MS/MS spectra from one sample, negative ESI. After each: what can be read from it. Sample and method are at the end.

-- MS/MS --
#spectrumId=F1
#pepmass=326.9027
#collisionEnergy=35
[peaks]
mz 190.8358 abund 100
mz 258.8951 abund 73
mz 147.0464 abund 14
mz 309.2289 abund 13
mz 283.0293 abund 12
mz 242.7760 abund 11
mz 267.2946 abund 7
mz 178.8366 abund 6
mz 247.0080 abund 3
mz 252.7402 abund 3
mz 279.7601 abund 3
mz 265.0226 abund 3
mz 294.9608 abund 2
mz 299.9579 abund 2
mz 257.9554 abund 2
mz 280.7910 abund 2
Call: Reads as inorganic or metal-containing ion. Confidence 0.65. Elutes at 10.8 min.

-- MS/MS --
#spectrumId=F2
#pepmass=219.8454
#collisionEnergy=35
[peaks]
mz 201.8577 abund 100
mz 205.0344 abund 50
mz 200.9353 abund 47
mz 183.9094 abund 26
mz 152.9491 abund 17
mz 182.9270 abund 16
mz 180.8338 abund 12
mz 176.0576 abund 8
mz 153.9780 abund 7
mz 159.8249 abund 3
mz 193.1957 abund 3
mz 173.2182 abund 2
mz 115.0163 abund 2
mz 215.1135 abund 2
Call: Reads as inorganic or metal-containing ion. Confidence 0.65. The spectrum may be mixed. Elutes at 12.5 min.

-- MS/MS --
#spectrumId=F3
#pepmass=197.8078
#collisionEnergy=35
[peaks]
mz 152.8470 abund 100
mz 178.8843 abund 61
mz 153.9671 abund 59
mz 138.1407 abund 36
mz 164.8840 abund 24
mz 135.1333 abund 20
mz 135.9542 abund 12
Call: Reads as inorganic or metal-containing ion. Confidence 0.65. The spectrum may be mixed. Elutes at 12.7 min.

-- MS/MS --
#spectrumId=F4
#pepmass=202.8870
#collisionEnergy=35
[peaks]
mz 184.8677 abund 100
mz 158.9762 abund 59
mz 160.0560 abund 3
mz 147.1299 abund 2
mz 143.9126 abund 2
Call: Reads as inorganic or metal-containing ion. Confidence 0.65. Elutes at 12.7 min.

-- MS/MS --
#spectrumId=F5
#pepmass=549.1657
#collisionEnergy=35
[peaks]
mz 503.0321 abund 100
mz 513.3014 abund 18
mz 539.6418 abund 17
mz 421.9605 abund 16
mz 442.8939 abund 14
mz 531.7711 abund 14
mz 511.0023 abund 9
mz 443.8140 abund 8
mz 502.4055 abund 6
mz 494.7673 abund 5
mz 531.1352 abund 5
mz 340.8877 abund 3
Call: Tentative composition C19H33O18-. A better scan would help confirm this. Much of the strong signal is not assigned to this ion. Elutes at 12.7 min.

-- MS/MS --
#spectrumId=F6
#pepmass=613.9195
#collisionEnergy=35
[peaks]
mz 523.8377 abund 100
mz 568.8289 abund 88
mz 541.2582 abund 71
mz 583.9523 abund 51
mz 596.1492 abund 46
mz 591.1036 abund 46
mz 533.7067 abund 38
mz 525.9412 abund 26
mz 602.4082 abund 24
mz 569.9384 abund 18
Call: Reads as inorganic or metal-containing ion. Confidence 0.65. Elutes at 16.4 min.

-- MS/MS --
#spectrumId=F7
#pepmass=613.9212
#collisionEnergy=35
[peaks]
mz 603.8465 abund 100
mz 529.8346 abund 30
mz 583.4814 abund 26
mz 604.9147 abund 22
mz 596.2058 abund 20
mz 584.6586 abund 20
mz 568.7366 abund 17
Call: Reads as inorganic or metal-containing ion. Confidence 0.65. Elutes at 18.7 min.

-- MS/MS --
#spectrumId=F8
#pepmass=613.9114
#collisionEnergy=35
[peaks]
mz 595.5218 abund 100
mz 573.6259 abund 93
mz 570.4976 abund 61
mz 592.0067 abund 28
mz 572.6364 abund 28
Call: Reads as inorganic or metal-containing ion. Confidence 0.65. Elutes at 25.1 min.

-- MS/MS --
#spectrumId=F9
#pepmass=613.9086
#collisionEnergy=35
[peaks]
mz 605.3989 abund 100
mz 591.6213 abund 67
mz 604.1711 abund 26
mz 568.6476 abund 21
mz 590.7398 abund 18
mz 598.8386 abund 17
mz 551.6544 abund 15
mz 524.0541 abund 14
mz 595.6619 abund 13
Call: Reads as inorganic or metal-containing ion. Confidence 0.65. The spectrum may be mixed. Elutes at 27.0 min.

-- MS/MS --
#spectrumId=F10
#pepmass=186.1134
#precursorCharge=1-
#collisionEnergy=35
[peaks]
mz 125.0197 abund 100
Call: Tentative composition C9H16NO3-. Much of the strong signal is not assigned to this ion. Elutes at 43.1 min.

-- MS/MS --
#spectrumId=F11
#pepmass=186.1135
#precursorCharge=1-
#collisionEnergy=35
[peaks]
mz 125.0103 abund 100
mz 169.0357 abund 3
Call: Tentative composition C9H16NO3-. Much of the strong signal is not assigned to this ion. The spectrum may be mixed. Elutes at 43.4 min.

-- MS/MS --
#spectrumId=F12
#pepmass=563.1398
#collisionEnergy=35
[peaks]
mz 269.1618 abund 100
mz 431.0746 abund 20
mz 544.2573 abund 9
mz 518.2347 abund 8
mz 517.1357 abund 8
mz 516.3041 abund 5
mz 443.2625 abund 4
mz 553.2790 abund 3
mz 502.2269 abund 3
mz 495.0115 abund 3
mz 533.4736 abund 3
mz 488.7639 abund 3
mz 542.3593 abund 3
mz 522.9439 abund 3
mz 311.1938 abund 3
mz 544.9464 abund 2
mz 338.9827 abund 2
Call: Tentative composition C26H27O14-. The spectrum may be mixed. Elutes at 45.8 min.

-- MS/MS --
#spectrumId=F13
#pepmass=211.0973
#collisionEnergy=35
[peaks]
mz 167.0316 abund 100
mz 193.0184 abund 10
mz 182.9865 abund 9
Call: C11H15O4-; most likely C11H16O4 as [M-H]-. No structure assigned. Much of the strong signal is not assigned to this ion. Elutes at 46.2 min.

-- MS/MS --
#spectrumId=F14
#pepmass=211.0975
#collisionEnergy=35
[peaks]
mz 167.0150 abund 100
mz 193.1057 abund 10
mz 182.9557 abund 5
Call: Tentative composition C11H15O4-. Much of the strong signal is not assigned to this ion. Elutes at 46.2 min.

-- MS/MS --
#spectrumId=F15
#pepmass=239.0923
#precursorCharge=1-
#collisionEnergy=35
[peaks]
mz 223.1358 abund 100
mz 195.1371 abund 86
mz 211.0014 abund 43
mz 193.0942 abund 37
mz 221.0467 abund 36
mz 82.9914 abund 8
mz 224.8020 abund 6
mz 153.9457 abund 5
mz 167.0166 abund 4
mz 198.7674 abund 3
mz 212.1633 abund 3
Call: Tentative composition C12H15O5-. Much of the strong signal is not assigned to this ion. Elutes at 46.3 min.

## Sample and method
Mass spectrometer: LTQ-FT (Thermo Fisher Scientific)
Sample: blank injection
Study: LC-MS analysis of parsley
Accession: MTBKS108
